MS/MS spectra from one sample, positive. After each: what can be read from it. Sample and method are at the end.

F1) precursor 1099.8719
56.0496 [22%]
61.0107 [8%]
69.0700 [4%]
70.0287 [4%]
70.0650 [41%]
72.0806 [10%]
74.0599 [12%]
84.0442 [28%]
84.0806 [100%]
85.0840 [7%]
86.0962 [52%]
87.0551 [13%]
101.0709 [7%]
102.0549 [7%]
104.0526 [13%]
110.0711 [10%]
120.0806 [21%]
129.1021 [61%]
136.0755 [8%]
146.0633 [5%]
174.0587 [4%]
Fragments with one fitting formula: 136.0755 C8H10NO+, 129.1021 C6H13N2O+, 120.0806 C8H10N+, 110.0711 C5H8N3+, 102.0549 C4H8NO2+, 101.0709 C4H9N2O+, 87.0551 C3H7N2O+, 86.0962 C5H12N+, 84.0806 C5H10N+, 84.0442 C4H6NO+, 74.0599 C3H8NO+, 72.0806 C4H10N+, 70.0650 C4H8N+, 56.0496 C3H6N+. No formula scored well. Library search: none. RT 4.6 min.

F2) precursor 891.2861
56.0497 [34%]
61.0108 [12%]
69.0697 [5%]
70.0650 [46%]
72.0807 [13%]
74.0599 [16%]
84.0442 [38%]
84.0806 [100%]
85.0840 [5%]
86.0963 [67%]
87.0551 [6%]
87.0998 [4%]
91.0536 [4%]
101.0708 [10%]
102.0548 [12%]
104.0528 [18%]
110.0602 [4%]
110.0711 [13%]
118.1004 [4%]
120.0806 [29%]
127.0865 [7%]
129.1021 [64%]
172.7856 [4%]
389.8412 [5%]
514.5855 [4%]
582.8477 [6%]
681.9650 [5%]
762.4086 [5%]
Fragments with one fitting formula: 129.1021 C6H13N2O+, 127.0865 C6H11N2O+, 120.0806 C8H10N+, 110.0711 C5H8N3+, 102.0548 C4H8NO2+, 101.0708 C4H9N2O+, 87.0551 C3H7N2O+, 86.0963 C5H12N+, 84.0806 C5H10N+, 84.0442 C4H6NO+, 74.0599 C3H8NO+, 72.0807 C4H10N+, 70.0650 C4H8N+, 56.0497 C3H6N+. No formula scored well. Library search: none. RT 4.6 min.

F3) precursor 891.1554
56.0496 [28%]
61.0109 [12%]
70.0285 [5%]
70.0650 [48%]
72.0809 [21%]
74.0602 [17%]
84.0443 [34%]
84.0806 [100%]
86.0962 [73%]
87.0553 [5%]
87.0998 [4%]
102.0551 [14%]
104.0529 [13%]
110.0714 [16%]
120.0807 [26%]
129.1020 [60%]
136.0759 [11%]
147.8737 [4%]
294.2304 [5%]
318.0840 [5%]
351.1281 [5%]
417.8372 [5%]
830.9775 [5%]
Fragments with one fitting formula: 136.0759 C8H10NO+, 129.1020 C6H13N2O+, 120.0807 C8H10N+, 110.0714 C5H8N3+, 102.0551 C4H8NO2+, 86.0962 C5H12N+, 84.0806 C5H10N+, 84.0443 C4H6NO+, 74.0602 C3H8NO+, 72.0809 C4H10N+, 70.0650 C4H8N+, 56.0496 C3H6N+. No formula scored well. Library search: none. RT 4.6 min.

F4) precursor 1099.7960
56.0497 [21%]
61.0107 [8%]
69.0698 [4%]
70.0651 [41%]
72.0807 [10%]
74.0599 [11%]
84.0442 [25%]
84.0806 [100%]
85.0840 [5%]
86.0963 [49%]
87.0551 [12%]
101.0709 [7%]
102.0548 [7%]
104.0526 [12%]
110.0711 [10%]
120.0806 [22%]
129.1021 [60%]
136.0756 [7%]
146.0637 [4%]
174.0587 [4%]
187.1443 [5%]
Fragments with one fitting formula: 136.0756 C8H10NO+, 129.1021 C6H13N2O+, 120.0806 C8H10N+, 110.0711 C5H8N3+, 102.0548 C4H8NO2+, 101.0709 C4H9N2O+, 87.0551 C3H7N2O+, 86.0963 C5H12N+, 84.0806 C5H10N+, 84.0442 C4H6NO+, 74.0599 C3H8NO+, 72.0807 C4H10N+, 70.0651 C4H8N+, 56.0497 C3H6N+. No formula scored well. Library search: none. RT 4.6 min.

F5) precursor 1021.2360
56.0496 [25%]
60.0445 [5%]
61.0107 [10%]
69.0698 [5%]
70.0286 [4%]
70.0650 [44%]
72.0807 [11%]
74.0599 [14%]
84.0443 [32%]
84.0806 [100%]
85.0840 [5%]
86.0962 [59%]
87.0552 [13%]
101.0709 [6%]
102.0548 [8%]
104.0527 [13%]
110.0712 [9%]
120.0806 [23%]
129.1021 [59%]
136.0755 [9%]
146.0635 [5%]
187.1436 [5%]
Fragments with one fitting formula: 136.0755 C8H10NO+, 129.1021 C6H13N2O+, 120.0806 C8H10N+, 110.0712 C5H8N3+, 102.0548 C4H8NO2+, 101.0709 C4H9N2O+, 87.0552 C3H7N2O+, 86.0962 C5H12N+, 84.0806 C5H10N+, 84.0443 C4H6NO+, 74.0599 C3H8NO+, 72.0807 C4H10N+, 70.0650 C4H8N+, 56.0496 C3H6N+. No formula scored well. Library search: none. RT 4.6 min.

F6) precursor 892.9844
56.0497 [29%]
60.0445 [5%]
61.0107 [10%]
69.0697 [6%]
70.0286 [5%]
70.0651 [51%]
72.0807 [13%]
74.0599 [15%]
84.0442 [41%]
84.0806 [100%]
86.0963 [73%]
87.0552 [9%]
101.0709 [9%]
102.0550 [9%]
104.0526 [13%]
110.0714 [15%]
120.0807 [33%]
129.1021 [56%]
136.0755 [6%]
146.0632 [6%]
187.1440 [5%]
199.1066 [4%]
Fragments with one fitting formula: 136.0755 C8H10NO+, 129.1021 C6H13N2O+, 120.0807 C8H10N+, 110.0714 C5H8N3+, 102.0550 C4H8NO2+, 101.0709 C4H9N2O+, 87.0552 C3H7N2O+, 86.0963 C5H12N+, 84.0806 C5H10N+, 84.0442 C4H6NO+, 74.0599 C3H8NO+, 72.0807 C4H10N+, 70.0651 C4H8N+, 69.0697 C5H9+, 60.0445 C2H6NO+, 56.0497 C3H6N+. No formula scored well. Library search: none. RT 4.6 min.

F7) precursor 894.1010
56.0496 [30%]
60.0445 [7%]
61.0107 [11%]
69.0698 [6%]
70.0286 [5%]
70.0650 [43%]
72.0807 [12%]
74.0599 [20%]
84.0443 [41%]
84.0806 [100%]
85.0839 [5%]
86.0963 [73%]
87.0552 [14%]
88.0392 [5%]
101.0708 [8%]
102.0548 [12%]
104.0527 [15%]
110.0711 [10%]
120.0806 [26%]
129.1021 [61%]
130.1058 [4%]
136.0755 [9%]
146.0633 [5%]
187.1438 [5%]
Fragments with one fitting formula: 136.0755 C8H10NO+, 129.1021 C6H13N2O+, 120.0806 C8H10N+, 110.0711 C5H8N3+, 102.0548 C4H8NO2+, 101.0708 C4H9N2O+, 87.0552 C3H7N2O+, 86.0963 C5H12N+, 84.0806 C5H10N+, 84.0443 C4H6NO+, 74.0599 C3H8NO+, 72.0807 C4H10N+, 70.0650 C4H8N+, 70.0286 C3H4NO+, 69.0698 C5H9+, 60.0445 C2H6NO+, 56.0496 C3H6N+. No formula scored well. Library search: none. RT 4.6 min.

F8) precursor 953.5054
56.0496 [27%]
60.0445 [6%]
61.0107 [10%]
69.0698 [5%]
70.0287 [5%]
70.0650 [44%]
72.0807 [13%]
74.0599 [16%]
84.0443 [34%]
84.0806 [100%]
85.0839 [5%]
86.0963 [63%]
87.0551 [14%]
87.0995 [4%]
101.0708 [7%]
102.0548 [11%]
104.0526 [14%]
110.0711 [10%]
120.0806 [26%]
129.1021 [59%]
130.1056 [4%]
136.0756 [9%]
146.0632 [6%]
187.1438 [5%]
Fragments with one fitting formula: 136.0756 C8H10NO+, 129.1021 C6H13N2O+, 120.0806 C8H10N+, 110.0711 C5H8N3+, 102.0548 C4H8NO2+, 101.0708 C4H9N2O+, 87.0551 C3H7N2O+, 86.0963 C5H12N+, 84.0806 C5H10N+, 84.0443 C4H6NO+, 74.0599 C3H8NO+, 72.0807 C4H10N+, 70.0650 C4H8N+, 70.0287 C3H4NO+, 69.0698 C5H9+, 60.0445 C2H6NO+, 56.0496 C3H6N+. No formula scored well. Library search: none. RT 4.7 min.

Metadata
Species: Mus musculus
Acquired on: Q Exactive
Preparation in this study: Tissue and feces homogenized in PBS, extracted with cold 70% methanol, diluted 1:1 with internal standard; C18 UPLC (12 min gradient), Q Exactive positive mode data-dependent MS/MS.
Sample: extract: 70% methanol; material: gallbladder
Project: BAAT knockout mouse metabolome
Accession: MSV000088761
